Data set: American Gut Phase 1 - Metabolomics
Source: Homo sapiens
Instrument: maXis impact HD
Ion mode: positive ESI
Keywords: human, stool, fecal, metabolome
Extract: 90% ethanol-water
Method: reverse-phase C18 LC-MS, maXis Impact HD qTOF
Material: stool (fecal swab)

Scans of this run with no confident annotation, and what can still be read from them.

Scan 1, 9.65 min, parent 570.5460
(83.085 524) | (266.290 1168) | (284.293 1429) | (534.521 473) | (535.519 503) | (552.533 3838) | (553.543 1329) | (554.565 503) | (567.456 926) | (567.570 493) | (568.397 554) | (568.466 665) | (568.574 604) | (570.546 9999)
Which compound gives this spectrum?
C35H72NO4+; most likely C35H71NO4 as [M+H]+. No structure assigned. Likely class: Sphingolipids. Confidence 0.71.
Peak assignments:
m/z 83.085 C6H11+
m/z 284.293 C18H38NO+
m/z 534.521 C35H68NO2+
m/z 552.533 C35H70NO3+
m/z 570.546 precursor

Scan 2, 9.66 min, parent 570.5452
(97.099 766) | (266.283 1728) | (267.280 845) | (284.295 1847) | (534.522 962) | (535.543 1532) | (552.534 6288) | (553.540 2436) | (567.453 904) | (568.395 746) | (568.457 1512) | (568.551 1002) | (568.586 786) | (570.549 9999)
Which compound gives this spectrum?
Mass differences fit H2O to 552.534, 2 H2O to 534.522. Ranked ion formulas (unconfirmed): C35H72NO4+ (score 0.94, explains 40%). The first would be C35H71NO4 as [M+H]+. Assuming C35H72NO4+: fragment formulas: 552.534 C35H70NO3+, 534.522 C35H68NO2+, 284.295 C18H38NO+, 266.283 C18H36N+. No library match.

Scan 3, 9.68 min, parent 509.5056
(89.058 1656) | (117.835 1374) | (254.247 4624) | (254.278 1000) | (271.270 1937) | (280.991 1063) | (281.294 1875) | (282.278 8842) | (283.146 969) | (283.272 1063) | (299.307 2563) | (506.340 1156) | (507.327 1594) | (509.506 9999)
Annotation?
Best ion formula, uncertain: C32H65N2O2+. This scan alone may not settle the call.

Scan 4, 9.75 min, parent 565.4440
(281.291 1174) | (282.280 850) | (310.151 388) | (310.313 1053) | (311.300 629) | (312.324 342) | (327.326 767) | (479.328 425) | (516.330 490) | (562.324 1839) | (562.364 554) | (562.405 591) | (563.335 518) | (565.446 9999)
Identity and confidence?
Best ion formula, uncertain: C32H62NaO6+. This ion alone may not settle the call.

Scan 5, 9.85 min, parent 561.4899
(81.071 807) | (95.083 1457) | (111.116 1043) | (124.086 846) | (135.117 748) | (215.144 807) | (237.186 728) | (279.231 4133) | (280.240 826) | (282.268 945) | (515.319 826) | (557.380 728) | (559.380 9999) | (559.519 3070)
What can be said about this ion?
Best ion formula, uncertain: C36H65O4+. This scan alone may not settle the call.

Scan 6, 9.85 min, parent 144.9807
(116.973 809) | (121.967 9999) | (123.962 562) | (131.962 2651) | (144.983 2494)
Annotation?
Likely inorganic or metal-containing ion. Confidence 0.80.

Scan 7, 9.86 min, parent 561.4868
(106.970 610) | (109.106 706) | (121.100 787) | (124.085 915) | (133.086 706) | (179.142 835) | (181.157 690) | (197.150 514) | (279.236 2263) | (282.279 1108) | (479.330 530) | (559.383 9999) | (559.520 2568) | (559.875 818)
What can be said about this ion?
Best ion formula, uncertain: C36H65O4+. This scan alone may not settle the call. Much of the strong signal is not assigned to this ion.

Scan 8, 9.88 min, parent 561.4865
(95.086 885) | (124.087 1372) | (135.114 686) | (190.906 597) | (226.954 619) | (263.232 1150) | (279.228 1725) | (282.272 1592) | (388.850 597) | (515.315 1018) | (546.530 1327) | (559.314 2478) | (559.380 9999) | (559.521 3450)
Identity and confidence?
Best ion formula, uncertain: C36H65O4+. This scan alone may not settle the call. Much of the strong signal is not assigned to this ion.

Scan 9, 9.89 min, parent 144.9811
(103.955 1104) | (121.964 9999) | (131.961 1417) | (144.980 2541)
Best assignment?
Likely inorganic or metal-containing ion. Confidence 0.80.

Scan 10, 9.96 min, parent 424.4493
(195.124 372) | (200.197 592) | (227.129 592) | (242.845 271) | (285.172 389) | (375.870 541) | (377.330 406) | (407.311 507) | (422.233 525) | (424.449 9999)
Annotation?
Best ion formula, uncertain: C28H58NO+. This scan alone may not settle the call.

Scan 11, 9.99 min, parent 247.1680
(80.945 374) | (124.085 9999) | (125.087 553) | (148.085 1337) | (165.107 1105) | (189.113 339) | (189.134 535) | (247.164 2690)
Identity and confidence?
Best ion formula, uncertain: C12H19N6+. This scan alone may not settle the call. Much of the strong signal is not assigned to this ion.

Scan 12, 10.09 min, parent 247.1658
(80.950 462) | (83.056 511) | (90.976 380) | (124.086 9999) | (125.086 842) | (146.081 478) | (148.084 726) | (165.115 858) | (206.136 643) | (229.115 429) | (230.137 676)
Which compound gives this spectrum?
Best ion formula, uncertain: C12H19N6+. This scan alone may not settle the call. Confidence 0.89.
Peak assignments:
m/z 124.086 C6H10N3+

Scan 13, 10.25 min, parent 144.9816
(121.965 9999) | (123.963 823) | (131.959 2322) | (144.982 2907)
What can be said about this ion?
Likely inorganic or metal-containing ion. Confidence 0.80.

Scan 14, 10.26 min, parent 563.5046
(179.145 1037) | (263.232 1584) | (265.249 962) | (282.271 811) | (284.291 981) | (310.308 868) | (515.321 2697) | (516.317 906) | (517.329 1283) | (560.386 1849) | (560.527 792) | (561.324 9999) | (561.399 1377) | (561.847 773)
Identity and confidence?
Ion formula C36H67O4+; adduct and structure open. This scan alone may not settle the call. Much of the strong signal is not assigned to this ion.

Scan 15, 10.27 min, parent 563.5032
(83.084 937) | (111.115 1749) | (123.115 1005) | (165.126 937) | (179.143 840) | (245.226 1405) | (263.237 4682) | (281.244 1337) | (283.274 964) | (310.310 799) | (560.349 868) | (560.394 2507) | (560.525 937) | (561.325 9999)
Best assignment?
Best ion formula, uncertain: C36H67O4+. Much of the strong signal is not assigned to this ion.

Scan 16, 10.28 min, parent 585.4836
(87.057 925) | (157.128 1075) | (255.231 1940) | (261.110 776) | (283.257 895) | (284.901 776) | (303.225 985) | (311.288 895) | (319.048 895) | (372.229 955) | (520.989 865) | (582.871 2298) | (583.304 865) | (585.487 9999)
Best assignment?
Best ion formula, uncertain: C38H65O4+. This scan alone may not settle the call.

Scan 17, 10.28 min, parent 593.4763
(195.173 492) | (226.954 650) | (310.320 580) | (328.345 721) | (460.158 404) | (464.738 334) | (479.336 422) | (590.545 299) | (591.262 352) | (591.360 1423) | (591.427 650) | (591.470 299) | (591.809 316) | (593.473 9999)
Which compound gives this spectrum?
Best ion formula, uncertain: C36H65O6+. This scan alone may not settle the call.

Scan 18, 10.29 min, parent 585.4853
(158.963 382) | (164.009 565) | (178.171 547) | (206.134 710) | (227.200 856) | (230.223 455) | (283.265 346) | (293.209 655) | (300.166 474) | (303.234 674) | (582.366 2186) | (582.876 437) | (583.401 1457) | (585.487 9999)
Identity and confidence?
Best ion formula, uncertain: C38H65O4+. This scan alone may not settle the call.

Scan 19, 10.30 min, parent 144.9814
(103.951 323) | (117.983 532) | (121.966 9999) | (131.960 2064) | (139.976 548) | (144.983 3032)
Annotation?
Likely inorganic or metal-containing ion. Confidence 0.80.

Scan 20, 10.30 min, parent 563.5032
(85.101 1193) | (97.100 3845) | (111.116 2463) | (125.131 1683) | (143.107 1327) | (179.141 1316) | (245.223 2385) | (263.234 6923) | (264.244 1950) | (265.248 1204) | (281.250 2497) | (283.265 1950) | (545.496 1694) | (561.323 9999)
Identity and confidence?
Ion formula C36H67O4+; adduct and structure open. This scan alone may not settle the call. Much of the strong signal is not assigned to this ion.

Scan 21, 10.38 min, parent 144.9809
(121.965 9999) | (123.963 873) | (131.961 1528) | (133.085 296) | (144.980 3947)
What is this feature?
Likely inorganic or metal-containing ion. Confidence 0.80.

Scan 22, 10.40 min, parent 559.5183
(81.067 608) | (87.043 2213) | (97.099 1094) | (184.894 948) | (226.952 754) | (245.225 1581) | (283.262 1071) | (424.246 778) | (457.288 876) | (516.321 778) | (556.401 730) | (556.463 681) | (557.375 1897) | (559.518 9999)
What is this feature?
Best ion formula, uncertain: C34H68N2NaO2+. This ion alone may not settle the call.

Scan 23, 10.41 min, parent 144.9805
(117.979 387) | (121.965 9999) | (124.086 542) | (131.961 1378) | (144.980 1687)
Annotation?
Best ion formula, uncertain: C2H7ClO3P+. This scan alone may not settle the call. Much of the strong signal is not assigned to this ion.

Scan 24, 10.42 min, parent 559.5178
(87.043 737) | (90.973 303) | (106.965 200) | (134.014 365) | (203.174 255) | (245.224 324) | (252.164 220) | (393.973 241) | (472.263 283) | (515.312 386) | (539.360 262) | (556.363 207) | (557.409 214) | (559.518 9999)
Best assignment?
Best ion formula, uncertain: C34H68N2NaO2+. This ion alone may not settle the call.

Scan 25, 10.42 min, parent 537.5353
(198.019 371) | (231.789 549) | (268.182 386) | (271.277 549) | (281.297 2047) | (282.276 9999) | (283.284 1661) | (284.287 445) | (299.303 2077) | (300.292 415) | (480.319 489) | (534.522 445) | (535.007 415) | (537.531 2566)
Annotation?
Ion formula C34H69N2O2+; adduct and structure open. This scan alone may not settle the call.

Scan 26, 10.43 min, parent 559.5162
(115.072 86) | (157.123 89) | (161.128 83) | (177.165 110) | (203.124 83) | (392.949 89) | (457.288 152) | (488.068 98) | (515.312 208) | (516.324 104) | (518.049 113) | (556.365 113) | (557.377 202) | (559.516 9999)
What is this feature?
Best ion formula, uncertain: C34H68N2NaO2+. This ion alone may not settle the call.

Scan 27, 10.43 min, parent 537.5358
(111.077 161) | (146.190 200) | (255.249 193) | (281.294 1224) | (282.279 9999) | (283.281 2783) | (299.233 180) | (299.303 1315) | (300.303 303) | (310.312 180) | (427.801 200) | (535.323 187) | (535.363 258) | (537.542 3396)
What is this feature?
[M+H]+ of C34H68N2O2; a weak lead is N-[2-(hexadecanoylamino)ethyl]hexadecanamide, CCCCCCCCCCCCCCCC(=O)NCCNC(=O)CCCCCCCCCCCCCCC or something close to it. Likely class: Fatty Acyls. This scan alone may not settle the call. Confidence 0.63.
Peak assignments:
m/z 281.294 C18H37N2+
m/z 282.279 C18H36NO+
Possible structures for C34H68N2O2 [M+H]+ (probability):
N-[2-(hexadecanoylamino)ethyl]hexadecanamide, CCCCCCCCCCCCCCCC(=O)NCCNC(=O)CCCCCCCCCCCCCCC, p=0.63
not listed, p=0.37
